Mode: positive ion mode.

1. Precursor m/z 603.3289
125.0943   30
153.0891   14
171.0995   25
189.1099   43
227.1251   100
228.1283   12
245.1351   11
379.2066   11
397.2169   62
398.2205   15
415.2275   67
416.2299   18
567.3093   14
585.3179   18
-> Precursor loses H2O to 585.3179, 2 H2O to 567.3093. It comes off at 349 s.

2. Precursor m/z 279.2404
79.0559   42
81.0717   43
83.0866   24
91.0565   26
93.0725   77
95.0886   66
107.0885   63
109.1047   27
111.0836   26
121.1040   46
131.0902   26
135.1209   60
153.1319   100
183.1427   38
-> Small ions: 83.0866 C6H11+. It comes off at 426 s.

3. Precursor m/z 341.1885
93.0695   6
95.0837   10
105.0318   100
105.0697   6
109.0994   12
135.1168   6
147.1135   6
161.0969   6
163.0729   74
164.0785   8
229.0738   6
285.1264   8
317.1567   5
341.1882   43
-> Small ions: 147.1135 C6H15N2O2+, 135.1168 C10H15+, 105.0697 C8H9+, 93.0695 C7H9+. It comes off at 355 s.

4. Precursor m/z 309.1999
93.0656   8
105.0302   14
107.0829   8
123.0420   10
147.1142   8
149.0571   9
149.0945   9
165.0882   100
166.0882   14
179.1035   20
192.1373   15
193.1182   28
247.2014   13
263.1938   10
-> Unknown. It comes off at 389 s.

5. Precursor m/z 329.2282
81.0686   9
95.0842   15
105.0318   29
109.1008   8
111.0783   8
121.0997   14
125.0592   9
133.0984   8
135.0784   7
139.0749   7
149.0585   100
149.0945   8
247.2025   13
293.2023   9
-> Small ions: 109.1008 C8H13+. It comes off at 346 s.

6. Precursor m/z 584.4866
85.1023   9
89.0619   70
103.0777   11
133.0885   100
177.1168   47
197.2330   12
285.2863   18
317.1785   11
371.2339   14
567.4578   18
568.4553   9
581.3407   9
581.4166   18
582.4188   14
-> Small ions: 85.1023 C6H13+. It comes off at 486 s.

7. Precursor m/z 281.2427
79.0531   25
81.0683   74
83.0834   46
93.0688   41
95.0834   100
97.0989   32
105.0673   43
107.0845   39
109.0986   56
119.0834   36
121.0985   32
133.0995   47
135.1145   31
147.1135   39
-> Not annotated. It comes off at 366 s.

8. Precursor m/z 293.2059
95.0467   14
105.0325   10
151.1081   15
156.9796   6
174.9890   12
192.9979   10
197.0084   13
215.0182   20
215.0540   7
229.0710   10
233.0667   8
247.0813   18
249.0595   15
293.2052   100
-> Small ions: 151.1081 C5H15N2O3+. It comes off at 378 s.

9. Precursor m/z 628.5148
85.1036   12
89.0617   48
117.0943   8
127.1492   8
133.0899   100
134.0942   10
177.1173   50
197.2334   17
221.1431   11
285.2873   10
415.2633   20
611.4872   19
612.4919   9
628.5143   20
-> Precursor loses NH3 to 611.4872. Small ions: 127.1492 C9H19+. It comes off at 470 s.

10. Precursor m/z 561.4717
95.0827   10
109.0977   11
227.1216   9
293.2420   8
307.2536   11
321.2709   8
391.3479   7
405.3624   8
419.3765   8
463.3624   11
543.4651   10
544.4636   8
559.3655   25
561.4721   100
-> No annotation. It comes off at 405 s.

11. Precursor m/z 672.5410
85.1020   18 (C6H13+)
89.0616   73
113.1358   11
117.0942   11
133.0898   100 (C9H11N+•)
134.0923   9
141.1675   9
177.1162   56 (C11H15NO+•)
197.2329   11
221.1428   19 (C13H19NO2+•)
655.5127   31
656.5148   10
669.4614   14
672.5441   35 (C38H74NO8+ (precursor))
-> Ion formula probably C38H74NO8+. This scan alone may not settle the call. It comes off at 483 s.

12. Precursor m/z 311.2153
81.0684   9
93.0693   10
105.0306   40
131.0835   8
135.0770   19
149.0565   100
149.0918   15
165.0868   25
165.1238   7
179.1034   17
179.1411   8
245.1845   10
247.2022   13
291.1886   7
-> Unassigned. It comes off at 391 s.

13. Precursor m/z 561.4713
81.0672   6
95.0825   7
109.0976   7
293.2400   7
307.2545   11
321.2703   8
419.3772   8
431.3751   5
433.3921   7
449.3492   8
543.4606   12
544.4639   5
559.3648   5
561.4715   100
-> Precursor loses H2O to 543.4606. It comes off at 410 s.

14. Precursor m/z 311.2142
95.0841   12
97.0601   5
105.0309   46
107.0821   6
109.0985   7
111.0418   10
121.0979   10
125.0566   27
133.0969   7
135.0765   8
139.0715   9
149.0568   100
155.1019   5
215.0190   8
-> Small ions: 107.0821 C3H11N2O2+. It comes off at 394 s.

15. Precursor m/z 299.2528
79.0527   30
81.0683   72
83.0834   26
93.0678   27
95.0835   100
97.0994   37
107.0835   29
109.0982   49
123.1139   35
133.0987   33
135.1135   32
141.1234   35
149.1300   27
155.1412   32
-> Not annotated. It comes off at 373 s.

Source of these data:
Sample origin: Homo sapiens
Instrument: maXis
Preparation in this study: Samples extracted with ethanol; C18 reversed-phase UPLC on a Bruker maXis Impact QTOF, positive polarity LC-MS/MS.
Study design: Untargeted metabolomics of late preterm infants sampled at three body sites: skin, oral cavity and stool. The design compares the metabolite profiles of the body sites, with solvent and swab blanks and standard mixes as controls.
Clinical group: healthy late preterm infant
Method: C18 RP-UPLC maXis Impact positive mode
Material: oral cavity swab
Repository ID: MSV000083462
